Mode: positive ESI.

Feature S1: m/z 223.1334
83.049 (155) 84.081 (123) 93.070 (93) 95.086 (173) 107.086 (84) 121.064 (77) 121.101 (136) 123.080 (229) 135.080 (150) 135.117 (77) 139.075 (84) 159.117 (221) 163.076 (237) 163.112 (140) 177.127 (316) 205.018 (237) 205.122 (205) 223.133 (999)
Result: Precursor loses H2O to 205.122, CH2O2 to 177.127, C2H4O2 to 163.112, CH2O2 + H2O to 159.117. Small ions: 159.117 C12H15+, 123.080 C8H11O+, 95.086 C7H11+. No confident formula. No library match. Eluted at 159 s.

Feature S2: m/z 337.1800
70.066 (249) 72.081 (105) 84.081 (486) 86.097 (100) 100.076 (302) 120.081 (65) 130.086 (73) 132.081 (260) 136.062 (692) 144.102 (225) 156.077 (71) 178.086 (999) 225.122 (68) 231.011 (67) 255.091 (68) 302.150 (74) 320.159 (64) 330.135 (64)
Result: Small ions: 132.081 C9H10N+, 100.076 C5H10NO+, 84.081 C5H10N+. Commonly read as 84.081 (lysine or pipecolate immonium), though other structures fit. No confident formula. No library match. Eluted at 159 s.

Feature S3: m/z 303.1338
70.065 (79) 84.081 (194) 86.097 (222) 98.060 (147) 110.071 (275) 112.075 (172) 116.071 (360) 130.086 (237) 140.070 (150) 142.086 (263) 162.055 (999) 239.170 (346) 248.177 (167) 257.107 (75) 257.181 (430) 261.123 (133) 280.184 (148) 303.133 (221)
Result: Precursor loses C2H2O to 261.123. Best ion formula, uncertain: C16H19N2O4+. (p = 0.82). Eluted at 162 s.

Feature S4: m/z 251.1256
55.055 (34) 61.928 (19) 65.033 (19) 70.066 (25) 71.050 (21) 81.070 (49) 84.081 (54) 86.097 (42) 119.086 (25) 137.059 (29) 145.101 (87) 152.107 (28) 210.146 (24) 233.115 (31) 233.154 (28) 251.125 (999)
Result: Precursor loses H2O to 233.115. Small ions: 86.097 C5H12N+, 84.081 C5H10N+, 81.070 C6H9+. Commonly read as 86.097 (leucine or isoleucine immonium), 84.081 (lysine or pipecolate immonium), though other structures fit. No confident formula. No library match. Eluted at 163 s.

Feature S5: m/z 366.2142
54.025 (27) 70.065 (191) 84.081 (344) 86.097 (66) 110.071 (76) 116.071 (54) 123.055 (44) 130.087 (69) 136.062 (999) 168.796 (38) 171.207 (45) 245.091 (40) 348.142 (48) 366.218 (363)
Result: Small ions: 136.062 C5H6N5+, 84.081 C5H10N+, 70.065 C4H8N+. Commonly read as 136.062 (protonated adenine), 84.081 (lysine or pipecolate immonium), 70.065 (proline immonium), though other structures fit. No confident formula. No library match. Eluted at 164 s.

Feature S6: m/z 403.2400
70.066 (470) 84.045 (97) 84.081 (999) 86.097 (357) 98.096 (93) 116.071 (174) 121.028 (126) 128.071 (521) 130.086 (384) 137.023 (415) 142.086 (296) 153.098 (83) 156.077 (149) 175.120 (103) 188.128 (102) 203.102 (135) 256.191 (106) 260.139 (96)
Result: Small ions: 128.071 C6H10NO2+, 84.081 C5H10N+, 70.066 C4H8N+. Commonly read as 84.081 (lysine or pipecolate immonium), 70.066 (proline immonium), though other structures fit. No confident formula. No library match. Eluted at 164 s.

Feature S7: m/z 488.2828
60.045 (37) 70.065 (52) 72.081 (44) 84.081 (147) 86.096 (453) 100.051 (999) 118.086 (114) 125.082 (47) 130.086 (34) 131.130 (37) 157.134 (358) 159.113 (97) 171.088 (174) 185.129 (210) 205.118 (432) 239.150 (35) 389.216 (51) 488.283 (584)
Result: Small ions: 157.134 C8H17N2O+, 100.051 C3H6N3O+, 86.096 C5H12N+. Commonly read as 86.096 (leucine or isoleucine immonium), though other structures fit. No confident formula. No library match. Eluted at 166 s.

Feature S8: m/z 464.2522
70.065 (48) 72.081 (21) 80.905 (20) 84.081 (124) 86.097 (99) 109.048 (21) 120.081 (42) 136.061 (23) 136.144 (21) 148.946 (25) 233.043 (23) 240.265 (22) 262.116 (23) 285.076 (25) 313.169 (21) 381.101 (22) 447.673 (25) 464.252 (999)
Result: Best ion formula, uncertain: C22H34N5O6+. A better scan would help confirm this. (p = 0.72). Eluted at 168 s.
Candidates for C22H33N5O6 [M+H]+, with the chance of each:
CC(C)CC(NC(=O)C(Cc1ccccc1)NC(=O)C(N)CC(N)=O)C(=O)NC(C)C(=O)O (in silico) 8%
CCC(C)C(NC(=O)C(Cc1ccccc1)NC(=O)C(N)CC(N)=O)C(=O)NC(C)C(=O)O (in silico) 4%
not listed 88%

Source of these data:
Species: Mus musculus
MS platform: Q Exactive
Study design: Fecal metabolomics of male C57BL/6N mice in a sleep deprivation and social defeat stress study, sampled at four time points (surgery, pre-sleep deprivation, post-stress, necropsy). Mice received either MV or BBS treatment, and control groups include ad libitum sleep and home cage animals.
Sample: sleep: sleep deprivation; time: pre sleep deprivation; latitude and longitude as deposited: 42.06 N, 87.67 W; method: C18 reverse phase, positive mode, Q Exactive; extract: methanol-water (1:1); material: stool; treatment: MV; strain: C57BL/6N
Data set: ONR Primary - Stool
MassIVE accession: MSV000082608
